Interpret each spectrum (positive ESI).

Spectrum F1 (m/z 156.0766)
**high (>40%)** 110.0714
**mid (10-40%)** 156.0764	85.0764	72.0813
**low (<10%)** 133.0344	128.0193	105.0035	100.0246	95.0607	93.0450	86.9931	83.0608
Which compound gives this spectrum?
Peaks explained: 110.0714 C5H8N3+, 85.0764 C4H9N2+, 83.0608 C4H7N2+, 72.0813 C4H10N+. Likely histidine, NC(Cc1c[nH]cn1)C(=O)O (C6H9N3O2, [M+H]+). Likely class: Carboxylic acids and derivatives. Eluted at 26 s.
Candidates for C6H9N3O2 [M+H]+, with the chance of each: 0.84 histidine, NC(Cc1c[nH]cn1)C(=O)O | 0.16 something else

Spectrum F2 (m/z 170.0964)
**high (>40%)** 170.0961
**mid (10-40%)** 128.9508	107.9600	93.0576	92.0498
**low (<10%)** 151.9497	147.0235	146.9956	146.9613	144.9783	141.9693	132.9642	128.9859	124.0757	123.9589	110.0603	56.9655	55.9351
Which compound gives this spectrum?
Ion formula C12H12N+; adduct and structure open. Eluted at 42 s.

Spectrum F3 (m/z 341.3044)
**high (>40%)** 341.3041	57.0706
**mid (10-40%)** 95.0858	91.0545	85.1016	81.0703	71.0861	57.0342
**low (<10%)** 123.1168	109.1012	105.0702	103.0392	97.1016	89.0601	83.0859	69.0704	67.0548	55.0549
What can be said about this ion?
Likely the lipid MG 18:0 (C21H42O4, [M+H-H2O]+). Eluted at 9 s.

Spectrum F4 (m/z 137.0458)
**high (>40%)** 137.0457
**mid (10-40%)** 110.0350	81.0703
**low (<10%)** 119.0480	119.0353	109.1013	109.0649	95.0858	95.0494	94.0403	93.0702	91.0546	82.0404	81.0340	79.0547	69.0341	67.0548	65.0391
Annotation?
Assigned ions: 119.0353 C5H3N4+, 110.0350 C4H4N3O+, 94.0403 C4H4N3+, 82.0404 C3H4N3+. Likely Hypoxanthine, Oc1ncnc2nc[nH]c12 (C5H4N4O, [M+H]+). Eluted at 5 s.

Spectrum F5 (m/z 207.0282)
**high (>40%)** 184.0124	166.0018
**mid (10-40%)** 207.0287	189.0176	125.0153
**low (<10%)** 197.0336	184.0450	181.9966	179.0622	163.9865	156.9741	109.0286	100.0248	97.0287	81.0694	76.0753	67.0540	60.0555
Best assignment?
Likely metal adduct ion. Eluted at 23 s.

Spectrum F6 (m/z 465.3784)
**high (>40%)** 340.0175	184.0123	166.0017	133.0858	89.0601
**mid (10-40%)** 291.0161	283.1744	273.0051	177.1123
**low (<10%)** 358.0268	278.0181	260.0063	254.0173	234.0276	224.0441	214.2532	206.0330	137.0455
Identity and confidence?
Fragments: 283.1744 C12H27O7+, 137.0455 C4H9O5+. C25H53O7+; most likely C25H52O7 as [M+H]+. No structure assigned. Much of the strong signal is not assigned to this ion. Eluted at 23 s.

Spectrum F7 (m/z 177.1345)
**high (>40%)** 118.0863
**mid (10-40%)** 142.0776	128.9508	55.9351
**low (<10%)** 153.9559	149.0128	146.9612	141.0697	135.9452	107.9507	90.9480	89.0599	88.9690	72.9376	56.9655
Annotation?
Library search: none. Formula: undetermined. Fragments with one fitting formula: 118.0863 C5H12NO2+. Eluted at 42 s.

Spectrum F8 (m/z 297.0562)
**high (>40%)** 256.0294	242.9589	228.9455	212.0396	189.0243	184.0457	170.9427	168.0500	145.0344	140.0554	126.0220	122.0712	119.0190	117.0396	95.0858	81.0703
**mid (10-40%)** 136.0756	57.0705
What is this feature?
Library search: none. Formula: undetermined. Fragments with one fitting formula: 95.0858 C7H11+, 81.0703 C6H9+, 57.0705 C4H9+. Eluted at 25 s.

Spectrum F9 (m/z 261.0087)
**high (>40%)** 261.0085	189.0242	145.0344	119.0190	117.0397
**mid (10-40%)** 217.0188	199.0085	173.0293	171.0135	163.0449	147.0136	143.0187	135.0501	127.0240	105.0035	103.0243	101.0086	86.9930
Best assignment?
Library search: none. Formula: undetermined. Losses from the precursor: CO2 to 217.0188. Eluted at 28 s.

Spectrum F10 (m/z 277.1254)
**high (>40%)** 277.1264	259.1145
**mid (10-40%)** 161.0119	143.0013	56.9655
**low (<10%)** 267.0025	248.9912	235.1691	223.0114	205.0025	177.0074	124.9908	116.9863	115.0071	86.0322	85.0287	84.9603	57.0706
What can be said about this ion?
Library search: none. Formula candidates: C16H21O2S+, score 0.39. Losses from the precursor: H2O to 259.1145. Fragments with one fitting formula: 85.0287 C4H5O2+. Eluted at 49 s.

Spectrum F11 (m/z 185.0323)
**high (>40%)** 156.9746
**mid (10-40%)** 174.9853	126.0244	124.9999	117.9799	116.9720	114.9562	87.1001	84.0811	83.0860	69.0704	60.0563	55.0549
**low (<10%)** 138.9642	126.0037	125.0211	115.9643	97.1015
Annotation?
Ion formula C5H10KN2O3+; adduct and structure open. This ion alone may not settle the call. Much of the strong signal is not assigned to this ion. Eluted at 17 s.

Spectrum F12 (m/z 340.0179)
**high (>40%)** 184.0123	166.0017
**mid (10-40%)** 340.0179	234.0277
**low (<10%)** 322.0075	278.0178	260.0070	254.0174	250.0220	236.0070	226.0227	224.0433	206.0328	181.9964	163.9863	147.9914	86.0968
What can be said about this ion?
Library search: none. Formula candidates: C8H11N3O10P+, score 0.20. Eluted at 28 s.

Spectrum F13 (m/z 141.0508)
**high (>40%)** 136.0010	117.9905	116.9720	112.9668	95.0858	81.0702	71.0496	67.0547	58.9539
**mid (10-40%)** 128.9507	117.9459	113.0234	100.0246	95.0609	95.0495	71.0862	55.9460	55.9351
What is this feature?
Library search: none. Formula: undetermined. Fragments with one fitting formula: 71.0496 C4H7O+. Eluted at 24 s.

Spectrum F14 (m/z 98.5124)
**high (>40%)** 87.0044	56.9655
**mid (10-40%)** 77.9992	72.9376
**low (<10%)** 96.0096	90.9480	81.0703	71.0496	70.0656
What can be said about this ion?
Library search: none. Formula: undetermined. Eluted at 69 s.

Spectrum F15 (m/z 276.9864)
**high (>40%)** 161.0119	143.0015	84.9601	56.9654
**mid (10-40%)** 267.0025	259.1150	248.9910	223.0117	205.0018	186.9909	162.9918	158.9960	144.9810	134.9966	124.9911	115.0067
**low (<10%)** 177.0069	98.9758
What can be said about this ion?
Reads as calcium adduct ion (CaC7H9O9+). Eluted at 32 s.

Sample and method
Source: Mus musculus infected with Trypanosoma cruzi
Instrument: q-exactive plus
Study design: Left ventricles from mice chronically infected with Trypanosoma cruzi and from uninfected controls were divided into inner and outer wall sections. The study maps metabolite distribution across the ventricular wall in infected versus control hearts.
Sample: treatment: Trypanosoma cruzi infection; health: chronic Chagas disease; material: left ventricle, outer wall
Project: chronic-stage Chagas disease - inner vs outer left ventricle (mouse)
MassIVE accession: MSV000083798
